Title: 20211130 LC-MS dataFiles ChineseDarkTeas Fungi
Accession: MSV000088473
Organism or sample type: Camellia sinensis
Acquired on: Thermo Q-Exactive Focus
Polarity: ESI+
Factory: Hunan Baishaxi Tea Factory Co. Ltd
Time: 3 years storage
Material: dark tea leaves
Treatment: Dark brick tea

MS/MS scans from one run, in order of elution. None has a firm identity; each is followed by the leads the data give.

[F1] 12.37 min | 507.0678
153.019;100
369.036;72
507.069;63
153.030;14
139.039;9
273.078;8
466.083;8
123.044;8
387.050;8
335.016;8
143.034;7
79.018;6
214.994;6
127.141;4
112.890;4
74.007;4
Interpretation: Low-mass fragments fit 153.030 C6H5N2O3+, 143.034 C6H7O4+, 139.039 C7H7O3+, 123.044 C7H7O2+, 79.018 C5H3O+.

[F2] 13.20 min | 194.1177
194.118;100 = C11H16NO2+ (precursor)
135.044;62 = C8H7O2+ (loss of C3H9N)
107.049;21 = C7H7O+ (loss of C4H9NO)
58.066;14 = C3H8N+ (loss of C8H8O2)
176.034;4
130.017;2
170.973;2
Interpretation: C11H16NO2+; most likely C11H16NO2 as [M]+. No structure assigned.
Ranked candidates for C11H16NO2 [M]+: (4-carboxyphenyl)methyl-trimethylazanium, C[N+](C)(C)Cc1ccc(C(=O)O)cc1: 0.52; (3-carboxyphenyl)methyl-trimethylazanium, C[N+](C)(C)Cc1cccc(C(=O)O)c1: 0.06; other: 0.42

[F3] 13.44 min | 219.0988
219.101;100 = C13H15O3+ (precursor)
189.091;18 = C12H13O2+ (loss of CH2O)
174.068;15 = C11H10O2+•
201.091;11 = C13H13O2+ (loss of H2O)
129.070;6 = C10H9+ (loss of C3H6O3)
141.071;5 = C11H9+ (loss of C2H6O3)
131.085;4 = C10H11+ (loss of C3H4O3)
159.171;3
95.882;3
64.948;2
Interpretation: Ion formula probably C13H15O3+.

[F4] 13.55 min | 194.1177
194.118;100 = C11H16NO2+ (precursor)
135.044;70 = C8H7O2+ (loss of C3H9N)
107.049;21 = C7H7O+ (loss of C4H9NO)
58.066;16 = C3H8N+ (loss of C8H8O2)
130.017;6
82.933;2
108.073;2
170.973;2
Interpretation: C11H16NO2+; most likely C11H16NO2 as [M]+. No structure assigned.
Ranked candidates for C11H16NO2 [M]+: (4-carboxyphenyl)methyl-trimethylazanium, C[N+](C)(C)Cc1ccc(C(=O)O)cc1: 0.52; (3-carboxyphenyl)methyl-trimethylazanium, C[N+](C)(C)Cc1cccc(C(=O)O)c1: 0.06; other: 0.42

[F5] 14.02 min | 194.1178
194.118;100 = C11H16NO2+ (precursor)
135.044;63 = C8H7O2+ (loss of C3H9N)
107.049;22 = C7H7O+ (loss of C4H9NO)
58.066;13 = C3H8N+ (loss of C8H8O2)
130.017;8
102.022;2
170.973;2
89.934;1
148.027;1
74.934;1
Interpretation: C11H16NO2+; most likely C11H16NO2 as [M]+. No structure assigned.
Ranked candidates for C11H16NO2 [M]+: (4-carboxyphenyl)methyl-trimethylazanium, C[N+](C)(C)Cc1ccc(C(=O)O)cc1: 0.51; (3-carboxyphenyl)methyl-trimethylazanium, C[N+](C)(C)Cc1cccc(C(=O)O)c1: 0.06; other: 0.43

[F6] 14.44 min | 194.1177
194.118;100 = C11H16NO2+ (precursor)
135.044;62 = C8H7O2+ (loss of C3H9N)
107.049;15 = C7H7O+ (loss of C4H9NO)
58.066;14 = C3H8N+ (loss of C8H8O2)
130.017;4
102.022;1
Interpretation: C11H16NO2+; most likely C11H16NO2 as [M]+. No structure assigned.
Ranked candidates for C11H16NO2 [M]+: (4-carboxyphenyl)methyl-trimethylazanium, C[N+](C)(C)Cc1ccc(C(=O)O)cc1: 0.52; (3-carboxyphenyl)methyl-trimethylazanium, C[N+](C)(C)Cc1cccc(C(=O)O)c1: 0.06; other: 0.42

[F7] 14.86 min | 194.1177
194.118;100 = C11H16NO2+ (precursor)
135.044;64 = C8H7O2+ (loss of C3H9N)
107.049;21 = C7H7O+ (loss of C4H9NO)
58.066;16 = C3H8N+ (loss of C8H8O2)
130.017;6
148.028;2
107.001;2
Interpretation: C11H16NO2+; most likely C11H16NO2 as [M]+. No structure assigned.
Ranked candidates for C11H16NO2 [M]+: (4-carboxyphenyl)methyl-trimethylazanium, C[N+](C)(C)Cc1ccc(C(=O)O)cc1: 0.52; (3-carboxyphenyl)methyl-trimethylazanium, C[N+](C)(C)Cc1cccc(C(=O)O)c1: 0.06; other: 0.42

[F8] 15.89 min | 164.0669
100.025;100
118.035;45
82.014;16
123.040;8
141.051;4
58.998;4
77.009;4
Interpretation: Reads as magnesium adduct ion (MgC6H10N3O+).

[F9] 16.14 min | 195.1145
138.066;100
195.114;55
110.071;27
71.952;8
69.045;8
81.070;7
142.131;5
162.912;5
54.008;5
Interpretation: Low-mass fragments fit 81.070 C6H9+, 69.045 C3H5N2+.

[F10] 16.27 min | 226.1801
226.180;100 = C13H24NO2+ (precursor)
180.175;27 = C12H22N+ (loss of CH2O2)
198.186;10 = C12H24NO+ (loss of CO)
163.148;10 = C12H19+ (loss of CH5NO2)
171.185;8
58.970;7
Interpretation: C13H24NO2+; most likely C13H23NO2 as [M+H]+. No structure assigned. Likely class: Carboxylic acids and derivatives.

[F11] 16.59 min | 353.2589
353.261;100 = C23H33N2O+ (precursor)
297.197;11 = C19H25N2O+ (loss of C4H8)
144.081;11 = C10H10N+
172.113;9 = C12H14N+ (loss of C11H19NO)
145.089;9 = C10H11N+•
238.124;5 = C16H16NO+ (loss of C7H17N)
130.066;4 = C9H8N+
268.170;2 = C18H22NO+ (loss of C5H11N)
222.093;2
160.113;2 = C11H14N+ (loss of C12H19NO)
261.222;1 = C18H29O+ (loss of C5H4N2)
79.054;1 = C6H7+
186.128;1 = C13H16N+ (loss of C10H17NO)
255.150;1 = C16H19N2O+ (loss of C7H14)
236.108;1
340.940;1
225.117;1
228.138;1 = C15H18NO+ (loss of C8H15N)
Interpretation: Ion formula probably C23H33N2O+.

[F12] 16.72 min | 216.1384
216.139;100 = C14H18NO+ (precursor)
184.112;32 = C13H14N+ (loss of CH4O)
170.097;15 = C12H12N+ (loss of C2H6O)
199.134;5
112.859;4
Interpretation: C14H18NO+; most likely C14H17NO as [M+H]+. No structure assigned. Likely class: Quinolines and derivatives.

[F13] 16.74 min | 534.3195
534.320;100 = C26H49NO8P+ (precursor)
104.107;30 = C5H14NO+
86.097;23 = C5H12N+
184.073;23 = C5H15NO4P+
125.000;15 = C2H6O4P+
60.081;11 = C3H10N+
71.073;3
429.502;2
231.783;2
254.282;2
216.801;2
63.085;1
Interpretation: A weak lead: PC 18:2, C26H48NO8P, [M+H]+.

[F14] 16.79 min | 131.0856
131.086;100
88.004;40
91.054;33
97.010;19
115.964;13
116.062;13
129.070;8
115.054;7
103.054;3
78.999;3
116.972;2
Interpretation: Ion formula probably C10H11+.

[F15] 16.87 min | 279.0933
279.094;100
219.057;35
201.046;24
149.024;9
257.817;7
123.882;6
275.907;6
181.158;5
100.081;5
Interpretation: Ion formula probably C18H16OP+.

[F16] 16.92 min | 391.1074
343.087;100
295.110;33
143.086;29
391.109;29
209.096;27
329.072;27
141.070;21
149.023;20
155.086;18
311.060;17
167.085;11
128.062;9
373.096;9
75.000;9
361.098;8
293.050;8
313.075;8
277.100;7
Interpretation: Ranked ion formulas (unconfirmed): C21H21NaO4P+ 0.33; C18H25Cl2O5+ 0.10. Low-mass fragments fit 155.086 C12H11+, 143.086 C11H11+, 141.070 C11H9+.

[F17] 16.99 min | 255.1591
195.139;100 = C12H19O2+ (loss of C2H4O2)
255.159;37 = C14H23O4+ (precursor)
109.102;23 = C8H13+ (loss of C6H10O4)
57.070;11 = C4H9+ (loss of C10H14O4)
139.075;6 = C8H11O2+ (loss of C6H12O2)
111.080;6 = C7H11O+ (loss of C7H12O3)
193.159;6 = C13H21O+ (loss of CH2O3)
54.964;4
Interpretation: C14H23O4+; most likely C14H22O4 as [M+H]+. No structure assigned.

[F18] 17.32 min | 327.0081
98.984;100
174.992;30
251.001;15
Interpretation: Ion formula probably C9H19Cl3O4P+.
Ranked candidates for C9H18Cl3O4P [M+H]+: Tris(2-chloropropyl) phosphate, CC(Cl)COP(=O)(OCC(C)Cl)OCC(C)Cl: 0.39; Tris(1-chloro-2-propyl)phosphate, CC(CCl)OP(=O)(OC(C)CCl)OC(C)CCl: 0.17; bis(1-chloropropan-2-yl) 2-chloropropyl phosphate, CC(Cl)COP(=O)(OC(C)CCl)OC(C)CCl: 0.06; 1-chloropropan-2-yl bis(2-chloropropyl) phosphate, CC(Cl)COP(=O)(OCC(C)Cl)OC(C)CCl: 0.04; Tris(3-chloropropyl) phosphate, O=P(OCCCCl)(OCCCCl)OCCCCl: 0.04; other: 0.30

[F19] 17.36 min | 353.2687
261.221;100 = C18H29O+ (loss of C3H8O3)
353.268;86 = C21H37O4+ (precursor)
81.070;48 = C6H9+
67.055;47 = C5H7+
93.070;32 = C7H9+
243.211;29 = C18H27+ (loss of C3H10O4)
95.086;27 = C7H11+
79.054;24 = C6H7+
335.258;18
109.101;15 = C8H13+
107.086;14 = C8H11+
121.101;14 = C9H13+
91.054;13 = C7H7+
55.055;11 = C4H7+
123.117;10 = C9H15+
149.133;9 = C11H17+
105.070;9 = C8H9+
145.101;9 = C11H13+
Interpretation: A weak lead: MG 18:3, C21H36O4, [M+H]+.

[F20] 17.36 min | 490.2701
194.118;100 = C11H16NO2+
105.034;81 = C7H5O+
445.213;15 = C27H29N2O4+ (loss of C2H7N)
91.055;15 = C7H7+
117.070;13 = C9H9+
204.778;8
252.104;8
388.277;8
143.087;8
260.271;8
379.899;7
248.848;7
153.915;6
Interpretation: Ion formula probably C29H36N3O4+.

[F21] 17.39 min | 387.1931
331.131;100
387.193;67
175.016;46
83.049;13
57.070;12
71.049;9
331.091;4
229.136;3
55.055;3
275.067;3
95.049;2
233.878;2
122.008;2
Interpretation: Ion formula probably C21H27N2O5+.

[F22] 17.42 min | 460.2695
119.086;100 = C9H11+
415.212;47 = C24H31O6+ (loss of C2H7N)
460.269;32 = C26H38NO6+ (precursor)
135.081;16 = C9H11O+
107.086;16 = C8H11+
281.138;8 = C15H21O5+ (loss of C11H17NO)
91.054;3
248.060;3
Interpretation: Ion formula probably C26H38NO6+. A better scan would help confirm this.

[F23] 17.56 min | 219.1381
219.138;100 = C14H19O2+ (precursor)
201.128;66 = C14H17O+ (loss of H2O)
173.133;18 = C13H17+ (loss of CH2O2)
145.101;17 = C11H13+ (loss of C3H6O2)
119.086;12 = C9H11+ (loss of C5H8O2)
117.070;11 = C9H9+ (loss of C5H10O2)
131.086;10 = C10H11+ (loss of C4H8O2)
105.070;10 = C8H9+ (loss of C6H10O2)
143.086;8 = C11H11+ (loss of C3H8O2)
144.094;8 = C11H12+•
159.117;7 = C12H15+ (loss of C2H4O2)
91.054;7 = C7H7+ (loss of C7H12O2)
129.070;7 = C10H9+ (loss of C4H10O2)
187.148;6
130.078;5
158.109;2
147.117;2
133.102;2
Interpretation: Tentatively Pterosin B, Cc1cc2c(c(C)c1CCO)C(=O)C(C)C2 or a related isomer (C14H18O2, [M+H]+).
Ranked candidates for C14H18O2 [M+H]+: Pterosin B, Cc1cc2c(c(C)c1CCO)C(=O)C(C)C2: 0.46; 5-ethyl-3-hydroxy-3,8-dimethyl-1,2-dihydroazulen-6-one, CCc1cc2c(c(C)cc1=O)CCC2(C)O: 0.03; other: 0.51

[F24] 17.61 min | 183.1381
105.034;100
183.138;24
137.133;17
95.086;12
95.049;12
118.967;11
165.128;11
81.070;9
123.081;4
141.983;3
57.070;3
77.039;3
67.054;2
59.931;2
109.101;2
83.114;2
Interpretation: Ion formula probably C11H19O2+. Some main peaks are unassigned, so the spectrum may be mixed.

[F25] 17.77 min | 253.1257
253.126;100 = C14H21O2S+ (precursor)
133.101;15 = C10H13+ (loss of C4H8O2S)
105.070;11 = C8H9+ (loss of C6H12O2S)
102.086;7
135.092;7
62.947;6
Interpretation: C14H21O2S+; most likely C14H20O2S as [M+H]+. No structure assigned. A better scan would help confirm this.
